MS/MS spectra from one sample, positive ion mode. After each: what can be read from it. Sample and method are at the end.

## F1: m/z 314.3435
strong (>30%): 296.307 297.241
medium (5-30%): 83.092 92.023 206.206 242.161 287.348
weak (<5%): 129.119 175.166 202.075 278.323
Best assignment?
Best ion formula, uncertain: C20H44NO+. A better scan would help confirm this. Elutes at 11.6 min.

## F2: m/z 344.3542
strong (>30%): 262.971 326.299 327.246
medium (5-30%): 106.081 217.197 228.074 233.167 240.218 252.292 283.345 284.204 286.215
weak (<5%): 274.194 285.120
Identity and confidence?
Best ion formula, uncertain: C21H46NO2+. Some main peaks are unassigned, so the spectrum may be mixed. Elutes at 11.6 min.

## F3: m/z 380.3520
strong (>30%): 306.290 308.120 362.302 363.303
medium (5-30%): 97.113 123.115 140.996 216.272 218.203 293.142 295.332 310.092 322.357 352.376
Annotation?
The ion is C22H47NNaO2+. Another ion of the same compound would help confirm this. Some main peaks are unassigned, so the spectrum may be mixed. Elutes at 11.7 min.

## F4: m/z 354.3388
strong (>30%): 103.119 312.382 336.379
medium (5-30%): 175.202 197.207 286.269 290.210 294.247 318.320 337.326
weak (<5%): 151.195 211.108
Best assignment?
Best ion formula, uncertain: C22H44NO2+. A better scan would help confirm this. Some main peaks are unassigned, so the spectrum may be mixed. Elutes at 11.7 min.

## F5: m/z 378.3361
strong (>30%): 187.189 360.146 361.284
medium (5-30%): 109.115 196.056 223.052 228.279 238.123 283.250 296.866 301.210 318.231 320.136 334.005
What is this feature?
The ion is C22H45NNaO2+. Another ion of the same compound would help confirm this. Some main peaks are unassigned, so the spectrum may be mixed. Elutes at 11.7 min.

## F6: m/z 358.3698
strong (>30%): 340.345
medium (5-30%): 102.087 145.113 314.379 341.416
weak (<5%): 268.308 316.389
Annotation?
The ion is C22H48NO2+. A better scan would help confirm this. Elutes at 11.8 min.

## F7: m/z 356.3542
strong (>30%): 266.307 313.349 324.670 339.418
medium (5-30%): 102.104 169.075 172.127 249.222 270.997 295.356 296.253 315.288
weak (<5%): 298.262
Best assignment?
The ion is C22H46NO2+. Elutes at 11.8 min.

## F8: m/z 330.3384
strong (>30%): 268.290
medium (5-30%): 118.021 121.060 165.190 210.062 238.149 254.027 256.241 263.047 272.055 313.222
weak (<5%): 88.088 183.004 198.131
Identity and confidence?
Best ion formula, uncertain: C20H44NO2+. Some main peaks are unassigned, so the spectrum may be mixed. Elutes at 11.8 min.

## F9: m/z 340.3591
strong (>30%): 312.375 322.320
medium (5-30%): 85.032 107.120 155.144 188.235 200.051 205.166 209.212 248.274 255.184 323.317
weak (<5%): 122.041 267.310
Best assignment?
Best ion formula, uncertain: C22H46NO+. A better scan would help confirm this. Elutes at 11.8 min.

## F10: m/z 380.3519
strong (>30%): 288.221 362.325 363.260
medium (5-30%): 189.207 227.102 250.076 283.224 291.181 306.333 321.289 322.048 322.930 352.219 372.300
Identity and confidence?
The ion is C22H47NNaO2+. Another ion of the same compound would help confirm this. Some main peaks are unassigned, so the spectrum may be mixed. Elutes at 11.8 min.

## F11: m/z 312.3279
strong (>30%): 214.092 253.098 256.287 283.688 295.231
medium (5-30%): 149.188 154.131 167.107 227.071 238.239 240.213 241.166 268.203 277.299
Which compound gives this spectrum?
Best ion formula, uncertain: C20H42NO+. A better scan would help confirm this. Some main peaks are unassigned, so the spectrum may be mixed. Elutes at 11.9 min.

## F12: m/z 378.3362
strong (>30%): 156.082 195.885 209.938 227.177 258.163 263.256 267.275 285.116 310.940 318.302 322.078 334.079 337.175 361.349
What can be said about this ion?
The ion is C22H45NNaO2+. Another ion of the same compound would help confirm this. Some main peaks are unassigned, so the spectrum may be mixed. Elutes at 11.9 min.

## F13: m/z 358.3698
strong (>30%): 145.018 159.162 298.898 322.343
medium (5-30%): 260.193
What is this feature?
The ion is C22H48NO2+. Elutes at 11.9 min.

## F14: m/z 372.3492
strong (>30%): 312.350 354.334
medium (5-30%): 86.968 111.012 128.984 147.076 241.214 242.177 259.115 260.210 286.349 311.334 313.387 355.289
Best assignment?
Best ion formula, uncertain: C22H46NO3+. Elutes at 12.0 min.

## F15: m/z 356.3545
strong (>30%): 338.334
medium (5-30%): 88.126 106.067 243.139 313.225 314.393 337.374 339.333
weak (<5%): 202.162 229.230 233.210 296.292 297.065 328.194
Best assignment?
Best ion formula, uncertain: C22H46NO2+. Some main peaks are unassigned, so the spectrum may be mixed. Elutes at 12.0 min.

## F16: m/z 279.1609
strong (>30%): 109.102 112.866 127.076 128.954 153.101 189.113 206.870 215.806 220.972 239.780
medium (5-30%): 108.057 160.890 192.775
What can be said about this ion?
The ion is C16H23O4+. A better scan would help confirm this. Elutes at 12.0 min.

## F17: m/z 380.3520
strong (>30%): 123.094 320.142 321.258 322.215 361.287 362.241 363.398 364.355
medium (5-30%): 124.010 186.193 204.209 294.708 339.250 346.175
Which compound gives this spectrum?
Best ion formula, uncertain: C22H47NNaO2+. Another ion of the same compound would help confirm this. Some main peaks are unassigned, so the spectrum may be mixed. Elutes at 12.0 min.

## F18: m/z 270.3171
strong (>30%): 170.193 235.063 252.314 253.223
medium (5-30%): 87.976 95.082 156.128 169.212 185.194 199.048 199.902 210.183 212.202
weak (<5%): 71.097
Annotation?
Best ion formula, uncertain: C18H40N+. Some main peaks are unassigned, so the spectrum may be mixed. Elutes at 12.0 min.

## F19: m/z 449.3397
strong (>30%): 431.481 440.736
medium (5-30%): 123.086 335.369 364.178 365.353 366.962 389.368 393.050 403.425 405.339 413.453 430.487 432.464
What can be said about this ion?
Best ion formula, uncertain: C26H45N2O4+. A better scan would help confirm this. Some main peaks are unassigned, so the spectrum may be mixed. Elutes at 12.1 min.

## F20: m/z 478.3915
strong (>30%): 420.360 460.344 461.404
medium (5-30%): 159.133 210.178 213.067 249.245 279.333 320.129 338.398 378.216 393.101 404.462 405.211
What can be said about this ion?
Best ion formula, uncertain: C29H52NO4+. Some main peaks are unassigned, so the spectrum may be mixed. Elutes at 12.1 min.

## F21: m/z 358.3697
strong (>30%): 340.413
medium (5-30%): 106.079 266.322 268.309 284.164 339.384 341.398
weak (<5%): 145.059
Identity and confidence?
Best ion formula, uncertain: C22H48NO2+. Some main peaks are unassigned, so the spectrum may be mixed. Elutes at 12.1 min.

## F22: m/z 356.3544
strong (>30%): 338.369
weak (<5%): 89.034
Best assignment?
Best ion formula, uncertain: C22H46NO2+. Some main peaks are unassigned, so the spectrum may be mixed. Elutes at 12.3 min.

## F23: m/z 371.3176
strong (>30%): 111.045 [C6H7O2+] 129.055 [C6H9O3+]
medium (5-30%): 101.060 [C5H9O2+] 119.941 124.930 147.066 [C6H11O4+] 153.969 163.215 267.902 312.328 323.981 364.351 369.260
weak (<5%): 108.079
Annotation?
[M+H]+ of C22H42O4, probably Di(2-ethylhexyl) adipate, CCCCC(CC)COC(=O)CCCCC(=O)OCC(CC)CCCC. Likely class: Fatty Acyls. Estimated probability 0.74. Elutes at 12.3 min.
Chance of each structure for C22H42O4 [M+H]+: Di(2-ethylhexyl) adipate, CCCCC(CC)COC(=O)CCCCC(=O)OCC(CC)CCCC 0.74; Dioctyl adipate, CCCCCCCCOC(=O)CCCCC(=O)OCCCCCCCC 0.07; other 0.19

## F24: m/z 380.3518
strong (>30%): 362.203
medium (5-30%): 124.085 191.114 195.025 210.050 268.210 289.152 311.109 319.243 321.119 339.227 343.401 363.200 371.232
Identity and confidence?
Best ion formula, uncertain: C22H47NNaO2+. Another ion of the same compound would help confirm this. Some main peaks are unassigned, so the spectrum may be mixed. Elutes at 12.3 min.

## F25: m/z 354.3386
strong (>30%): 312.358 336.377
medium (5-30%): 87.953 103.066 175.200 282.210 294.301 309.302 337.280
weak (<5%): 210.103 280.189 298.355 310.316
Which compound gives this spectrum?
Best ion formula, uncertain: C22H44NO2+. Some main peaks are unassigned, so the spectrum may be mixed. Elutes at 12.4 min.

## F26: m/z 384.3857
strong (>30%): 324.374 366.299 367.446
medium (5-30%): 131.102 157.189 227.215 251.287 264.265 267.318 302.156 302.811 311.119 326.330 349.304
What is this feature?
Best ion formula, uncertain: C24H50NO2+. Some main peaks are unassigned, so the spectrum may be mixed. Elutes at 12.4 min.

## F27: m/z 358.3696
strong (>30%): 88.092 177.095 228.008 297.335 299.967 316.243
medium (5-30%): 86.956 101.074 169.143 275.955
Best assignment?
Best ion formula, uncertain: C22H48NO2+. Some main peaks are unassigned, so the spectrum may be mixed. Elutes at 12.4 min.

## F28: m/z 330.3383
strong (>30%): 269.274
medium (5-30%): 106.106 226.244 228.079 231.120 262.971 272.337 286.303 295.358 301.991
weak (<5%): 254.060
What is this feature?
The ion is C20H44NO2+. Some main peaks are unassigned, so the spectrum may be mixed. Elutes at 12.5 min.

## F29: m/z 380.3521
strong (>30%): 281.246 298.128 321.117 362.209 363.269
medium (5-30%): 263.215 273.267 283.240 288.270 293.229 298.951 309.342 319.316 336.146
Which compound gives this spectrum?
Best ion formula, uncertain: C22H47NNaO2+. Another ion of the same compound would help confirm this. Some main peaks are unassigned, so the spectrum may be mixed. Elutes at 12.5 min.

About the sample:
Sample origin: Homo sapiens
Mass spectrometer: LTQ Orbitrap Velos
Study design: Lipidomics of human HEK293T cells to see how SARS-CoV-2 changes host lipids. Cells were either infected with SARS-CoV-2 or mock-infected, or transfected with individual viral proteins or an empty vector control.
Treatment: viral protein E plasmid
Material: cells
Strain: HEK293T
Time: 48 h
Project: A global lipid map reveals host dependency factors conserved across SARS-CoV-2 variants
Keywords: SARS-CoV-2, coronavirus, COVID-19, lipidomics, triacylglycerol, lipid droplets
